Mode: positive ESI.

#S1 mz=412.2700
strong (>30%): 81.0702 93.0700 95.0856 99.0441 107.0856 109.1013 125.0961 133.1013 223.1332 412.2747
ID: Tentative formulas, best first: C22H38NO6+, score 0.67. If C22H38NO6+: main product ions: 223.1332 C13H19O3+, 109.1013 C8H13+, 107.0856 C8H11+, 99.0441 C5H7O2+, 95.0856 C7H11+, 93.0700 C7H9+, 81.0702 C6H9+. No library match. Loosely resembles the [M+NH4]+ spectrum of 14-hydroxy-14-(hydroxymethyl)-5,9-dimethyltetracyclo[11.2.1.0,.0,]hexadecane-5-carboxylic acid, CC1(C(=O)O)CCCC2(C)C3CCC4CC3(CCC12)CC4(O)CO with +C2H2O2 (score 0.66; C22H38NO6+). Observed at 4.6 min.

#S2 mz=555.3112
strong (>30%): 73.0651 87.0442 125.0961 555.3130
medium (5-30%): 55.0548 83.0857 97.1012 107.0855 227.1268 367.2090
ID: Best ion formula, uncertain: C27H48NaO10+. Observed at 4.5 min.
Fragment ions: 55.0548: C4H7+; 73.0651: C4H9O+; 83.0857: C6H11+; 87.0442: C4H7O2+; 97.1012: C7H13+; 107.0855: C8H11+; 367.2090: C18H32NaO6+ (C9H16O4 lost); 555.3130: C27H48NaO10+ precursor

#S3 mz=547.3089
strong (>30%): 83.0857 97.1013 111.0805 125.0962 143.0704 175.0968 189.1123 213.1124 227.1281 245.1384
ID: Best ion formula, uncertain: C27H47O11+. Observed at 4.4 min.
Fragment ions: 83.0857: C6H11+; 97.1013: C7H13+; 111.0805: C7H11O+; 143.0704: C7H11O3+; 175.0968: C8H15O4+; 189.1123: C9H17O4+; 213.1124: C11H17O4+; 227.1281: C12H19O4+; 245.1384: C12H21O5+

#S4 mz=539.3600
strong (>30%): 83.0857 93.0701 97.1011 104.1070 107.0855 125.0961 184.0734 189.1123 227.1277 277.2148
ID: Small ions: 107.0855 C8H11+, 104.1070 C5H14NO+, 97.1011 C7H13+, 93.0701 C7H9+, 83.0857 C6H11+. No formula scored well. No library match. Observed at 4.5 min.

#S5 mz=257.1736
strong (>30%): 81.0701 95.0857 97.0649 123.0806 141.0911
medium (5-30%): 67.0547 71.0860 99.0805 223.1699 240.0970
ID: Ion C14H25O4+, likely [M+H]+ of C14H24O4; structure open. Confidence 0.81. Observed at 4.7 min.
Fragment ions: 67.0547: C5H7+ (C9H18O4 lost); 71.0860: C5H11+ (C9H14O4 lost); 81.0701: C6H9+ (C8H16O4 lost); 95.0857: C7H11+ (C7H14O4 lost); 97.0649: C6H9O+ (C8H16O3 lost); 99.0805: C6H11O+ (C8H14O3 lost); 141.0911: C8H13O2+ (C6H12O2 lost)

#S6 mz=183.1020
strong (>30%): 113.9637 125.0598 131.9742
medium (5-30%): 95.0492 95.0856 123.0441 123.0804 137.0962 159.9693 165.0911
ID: Ion C10H15O3+, likely [M+H]+ of C10H14O3; structure open. Confidence 0.80. Observed at 4.5 min.
Fragment ions: 95.0492: C6H7O+ (C4H8O2 lost); 95.0856: C7H11+ (C3H4O3 lost); 123.0441: C7H7O2+ (C3H8O lost); 125.0598: C7H9O2+ (C3H6O lost); 137.0962: C9H13O+ (CH2O2 lost); 165.0911: C10H13O2+ (H2O lost)

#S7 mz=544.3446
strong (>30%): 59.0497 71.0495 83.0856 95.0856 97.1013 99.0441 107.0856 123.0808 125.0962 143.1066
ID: Ion C28H50NO9+, likely [M+NH4]+ of C28H46O9; structure open. Confidence 0.80. Observed at 4.6 min.
Fragment ions: 59.0497: C3H7O+; 71.0495: C4H7O+; 83.0856: C6H11+; 95.0856: C7H11+; 97.1013: C7H13+; 99.0441: C5H7O2+; 107.0856: C8H11+; 143.1066: C8H15O2+

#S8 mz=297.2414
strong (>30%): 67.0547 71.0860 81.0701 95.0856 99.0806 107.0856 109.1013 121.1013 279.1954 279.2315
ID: The ion is C18H33O3+. Confidence 0.99. Observed at 4.4 min.
Fragment ions: 67.0547: C5H7+; 71.0860: C5H11+; 81.0701: C6H9+; 95.0856: C7H11+; 99.0806: C6H11O+ (C12H22O2 lost); 107.0856: C8H11+ (C10H22O3 lost); 109.1013: C8H13+ (C10H20O3 lost); 279.2315: C18H31O2+ (H2O lost)

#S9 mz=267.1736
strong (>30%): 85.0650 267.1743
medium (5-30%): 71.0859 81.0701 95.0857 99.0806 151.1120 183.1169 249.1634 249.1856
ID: Best ion formula, uncertain: C19H23O+. Confidence 0.75. Observed at 4.7 min.
Fragment ions: 71.0859: C5H11+ (C14H12O lost); 81.0701: C6H9+ (C13H14O lost); 85.0650: C5H9O+ (C14H14 lost); 95.0857: C7H11+ (C12H12O lost); 99.0806: C6H11O+ (C13H12 lost); 151.1120: C10H15O+ (C9H8 lost); 183.1169: C14H15+ (C5H8O lost); 249.1634: C19H21+ (H2O lost); 267.1743: C19H23O+ precursor

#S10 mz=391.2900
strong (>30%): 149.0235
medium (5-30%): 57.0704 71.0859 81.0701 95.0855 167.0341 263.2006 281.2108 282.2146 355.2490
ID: Small ions: 95.0855 C7H11+, 81.0701 C6H9+, 71.0859 C5H11+, 57.0704 C4H9+. No formula scored well. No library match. Observed at 4.6 min.

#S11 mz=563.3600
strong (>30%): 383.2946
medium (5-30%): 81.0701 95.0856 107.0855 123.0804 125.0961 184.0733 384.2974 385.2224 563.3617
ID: Neutral losses: C6H12O6 to 383.2946. Small ions: 107.0855 C8H11+, 95.0856 C7H11+, 81.0701 C6H9+. Tentative formulas, best first: C32H51O8+, score 0.18. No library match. Observed at 4.5 min.

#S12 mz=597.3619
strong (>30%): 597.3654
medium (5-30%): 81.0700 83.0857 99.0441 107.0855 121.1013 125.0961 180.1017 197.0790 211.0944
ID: [M+H]+ of C33H48N4O6; best candidate, uncertain: Stercobilinogen, CCC1C(=O)NC(Cc2[nH]c(Cc3[nH]c(CC4NC(=O)C(C)C4CC)c(C)c3CCC(=O)O)c(CCC(=O)O)c2C)C1C. A better scan would help confirm this. Confidence 0.64. Observed at 4.5 min.
Possible structures for C33H48N4O6 [M+H]+ (probability): Stercobilinogen, CCC1C(=O)NC(Cc2[nH]c(Cc3[nH]c(CC4NC(=O)C(C)C4CC)c(C)c3CCC(=O)O)c(CCC(=O)O)c2C)C1C (64%); none of these (36%)
Fragment ions: 81.0700: C6H9+; 83.0857: C6H11+; 99.0441: C5H7O2+; 107.0855: C8H11+; 180.1017: C10H14NO2+; 197.0790: C8H11N3O3+•; 211.0944: C9H13N3O3+•; 597.3654: C33H49N4O6+ precursor

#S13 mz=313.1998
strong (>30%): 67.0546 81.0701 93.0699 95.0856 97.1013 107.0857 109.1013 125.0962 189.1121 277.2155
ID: Best ion formula, uncertain: C17H29O5+. Confidence 0.88. Observed at 4.4 min.
Fragment ions: 67.0546: C5H7+; 81.0701: C6H9+; 93.0699: C7H9+; 95.0856: C7H11+; 97.1013: C7H13+; 107.0857: C8H11+; 109.1013: C8H13+; 189.1121: C9H17O4+ (C8H12O lost)

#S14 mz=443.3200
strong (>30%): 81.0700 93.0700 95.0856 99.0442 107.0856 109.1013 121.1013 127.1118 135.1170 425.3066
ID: Small ions: 135.1170 C10H15+, 109.1013 C8H13+, 107.0856 C8H11+, 95.0856 C7H11+, 93.0700 C7H9+, 81.0700 C6H9+. Tentative formulas, best first: C25H47O4S+, score 0.21. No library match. Observed at 4.7 min.

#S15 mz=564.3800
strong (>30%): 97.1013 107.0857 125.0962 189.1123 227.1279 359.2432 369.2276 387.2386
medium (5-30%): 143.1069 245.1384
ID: Small ions: 107.0857 C8H11+, 97.1013 C7H13+. No formula scored well. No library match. Observed at 4.7 min.

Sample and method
Sample origin: Homo sapiens
Acquired on: Q Exactive
Preparation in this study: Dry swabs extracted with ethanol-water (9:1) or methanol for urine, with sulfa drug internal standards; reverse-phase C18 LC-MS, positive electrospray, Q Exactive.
This injection: clinical group: healthy; extract: ethanol-water (9:1); material: vagina; method: C18 positive ESI, Q Exactive
Study: Amerindians UrbanizationGradient
Tags: feces, urine, skin, urban
